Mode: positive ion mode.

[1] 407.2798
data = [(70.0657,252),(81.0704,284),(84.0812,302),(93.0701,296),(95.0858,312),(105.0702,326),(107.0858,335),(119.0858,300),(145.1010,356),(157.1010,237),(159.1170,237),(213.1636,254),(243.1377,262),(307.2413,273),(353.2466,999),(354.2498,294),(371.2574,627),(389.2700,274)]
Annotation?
Mass differences fit H2O to 389.2700. By mass alone: 159.1170 C12H15+, 157.1010 C12H13+, 145.1010 C11H13+, 119.0858 C9H11+, 107.0858 C8H11+, 105.0702 C8H9+, 95.0858 C7H11+, 93.0701 C7H9+, 84.0812 C5H10N+, 81.0704 C6H9+, 70.0657 C4H8N+. Often a marker: 84.0812 (lysine or pipecolate immonium), 70.0657 (proline immonium); isomers are possible. Formula: undetermined. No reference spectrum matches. It comes off at 2.6 min.

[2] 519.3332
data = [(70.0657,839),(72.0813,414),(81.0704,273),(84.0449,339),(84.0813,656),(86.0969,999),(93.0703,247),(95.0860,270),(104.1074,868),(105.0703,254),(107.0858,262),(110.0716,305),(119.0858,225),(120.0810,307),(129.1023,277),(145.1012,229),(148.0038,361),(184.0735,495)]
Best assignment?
By mass alone: 145.1012 C11H13+, 120.0810 C8H10N+, 119.0858 C9H11+, 110.0716 C5H8N3+, 107.0858 C8H11+, 105.0703 C8H9+, 104.1074 C5H14NO+, 95.0860 C7H11+, 93.0703 C7H9+, 86.0969 C5H12N+, 84.0813 C5H10N+, 84.0449 C4H6NO+, 81.0704 C6H9+, 72.0813 C4H10N+, 70.0657 C4H8N+. Often a marker: 120.0810 (phenylalanine immonium), 110.0716 (histidine immonium), 104.1074 (choline); isomers are possible. Candidate ion formulas, none certain: C31H43N4O3+ 0.33. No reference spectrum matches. It comes off at 2.6 min.

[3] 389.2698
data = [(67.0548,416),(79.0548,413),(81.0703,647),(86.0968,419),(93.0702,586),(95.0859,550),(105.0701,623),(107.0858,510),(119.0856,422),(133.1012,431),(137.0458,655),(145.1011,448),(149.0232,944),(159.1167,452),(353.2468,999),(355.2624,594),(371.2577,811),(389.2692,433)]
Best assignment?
By mass alone: 159.1167 C12H15+, 145.1011 C11H13+, 133.1012 C10H13+, 119.0856 C9H11+, 107.0858 C8H11+, 105.0701 C8H9+, 95.0859 C7H11+, 93.0702 C7H9+, 86.0968 C5H12N+, 81.0703 C6H9+, 79.0548 C6H7+, 67.0548 C5H7+. Often a marker: 86.0968 (leucine or isoleucine immonium); isomers are possible. Formula: undetermined. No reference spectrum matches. It comes off at 2.6 min.

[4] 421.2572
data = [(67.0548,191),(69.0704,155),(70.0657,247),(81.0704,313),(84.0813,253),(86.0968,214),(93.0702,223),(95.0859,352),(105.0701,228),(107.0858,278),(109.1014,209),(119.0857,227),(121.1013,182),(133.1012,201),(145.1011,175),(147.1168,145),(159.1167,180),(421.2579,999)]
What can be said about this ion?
By mass alone: 159.1167 C12H15+, 147.1168 C11H15+, 145.1011 C11H13+, 133.1012 C10H13+, 121.1013 C9H13+, 119.0857 C9H11+, 109.1014 C8H13+, 107.0858 C8H11+, 105.0701 C8H9+, 95.0859 C7H11+, 93.0702 C7H9+, 86.0968 C5H12N+, 84.0813 C5H10N+, 81.0704 C6H9+, 70.0657 C4H8N+, 69.0704 C5H9+, 67.0548 C5H7+. Often a marker: 86.0968 (leucine or isoleucine immonium), 84.0813 (lysine or pipecolate immonium), 70.0657 (proline immonium); isomers are possible. Formula: undetermined. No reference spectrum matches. It comes off at 2.6 min.

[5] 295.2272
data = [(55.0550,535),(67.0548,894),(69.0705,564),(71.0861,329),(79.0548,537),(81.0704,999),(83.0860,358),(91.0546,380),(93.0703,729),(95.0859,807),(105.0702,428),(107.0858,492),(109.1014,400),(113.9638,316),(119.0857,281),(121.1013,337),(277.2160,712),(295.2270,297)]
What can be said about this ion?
By mass alone: 121.1013 C9H13+, 119.0857 C9H11+, 109.1014 C8H13+, 107.0858 C8H11+, 105.0702 C8H9+, 95.0859 C7H11+, 93.0703 C7H9+, 91.0546 C7H7+, 83.0860 C6H11+, 81.0704 C6H9+, 79.0548 C6H7+, 71.0861 C5H11+, 69.0705 C5H9+, 67.0548 C5H7+, 55.0550 C4H7+. Often a marker: 91.0546 (benzyl or tropylium); isomers are possible. Formula: undetermined. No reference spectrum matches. It comes off at 2.6 min.

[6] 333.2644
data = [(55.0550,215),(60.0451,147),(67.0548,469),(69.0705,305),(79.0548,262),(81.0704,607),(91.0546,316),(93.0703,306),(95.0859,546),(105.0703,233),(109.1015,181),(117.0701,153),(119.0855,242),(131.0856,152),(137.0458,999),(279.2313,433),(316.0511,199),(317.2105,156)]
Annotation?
By mass alone: 131.0856 C10H11+, 119.0855 C9H11+, 117.0701 C9H9+, 109.1015 C8H13+, 105.0703 C8H9+, 95.0859 C7H11+, 93.0703 C7H9+, 91.0546 C7H7+, 81.0704 C6H9+, 79.0548 C6H7+, 69.0705 C5H9+, 67.0548 C5H7+, 60.0451 C2H6NO+, 55.0550 C4H7+. Often a marker: 91.0546 (benzyl or tropylium); isomers are possible. Formula: undetermined. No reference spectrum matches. It comes off at 2.6 min.

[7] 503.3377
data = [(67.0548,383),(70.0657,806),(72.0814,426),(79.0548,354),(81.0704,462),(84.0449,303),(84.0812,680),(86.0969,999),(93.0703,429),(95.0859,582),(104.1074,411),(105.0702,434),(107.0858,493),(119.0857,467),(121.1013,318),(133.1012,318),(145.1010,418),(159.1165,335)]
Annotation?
By mass alone: 159.1165 C12H15+, 145.1010 C11H13+, 133.1012 C10H13+, 121.1013 C9H13+, 119.0857 C9H11+, 107.0858 C8H11+, 105.0702 C8H9+, 104.1074 C5H14NO+, 95.0859 C7H11+, 93.0703 C7H9+, 86.0969 C5H12N+, 84.0812 C5H10N+, 84.0449 C4H6NO+, 81.0704 C6H9+, 79.0548 C6H7+, 72.0814 C4H10N+, 70.0657 C4H8N+, 67.0548 C5H7+. Often a marker: 104.1074 (choline), 84.0812 (lysine or pipecolate immonium), 84.0449 (glutamate or glutamine fragment); isomers are possible. Candidate ion formulas, none certain: C31H43N4O2+ 0.23. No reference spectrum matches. It comes off at 2.7 min.

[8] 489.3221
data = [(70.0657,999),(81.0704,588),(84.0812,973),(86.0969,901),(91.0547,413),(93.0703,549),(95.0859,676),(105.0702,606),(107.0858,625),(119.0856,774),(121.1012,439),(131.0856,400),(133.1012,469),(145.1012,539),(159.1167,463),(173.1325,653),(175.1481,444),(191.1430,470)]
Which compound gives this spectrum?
By mass alone: 173.1325 C13H17+, 159.1167 C12H15+, 145.1012 C11H13+, 133.1012 C10H13+, 131.0856 C10H11+, 121.1012 C9H13+, 119.0856 C9H11+, 107.0858 C8H11+, 105.0702 C8H9+, 95.0859 C7H11+, 93.0703 C7H9+, 91.0547 C7H7+, 86.0969 C5H12N+, 84.0812 C5H10N+, 81.0704 C6H9+, 70.0657 C4H8N+. Often a marker: 91.0547 (benzyl or tropylium), 86.0969 (leucine or isoleucine immonium), 84.0812 (lysine or pipecolate immonium); isomers are possible. Candidate ion formulas, none certain: C30H41N4O2+ 0.09. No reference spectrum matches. It comes off at 2.6 min.

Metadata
Organism: Mus musculus
Mass spectrometer: Q Exactive Plus
This injection: health: acute Chagas disease (T. cruzi infected); time: 10 days of treatment; treatment: vehicle; material: large intestine tissue; intestine segment position: B
Title: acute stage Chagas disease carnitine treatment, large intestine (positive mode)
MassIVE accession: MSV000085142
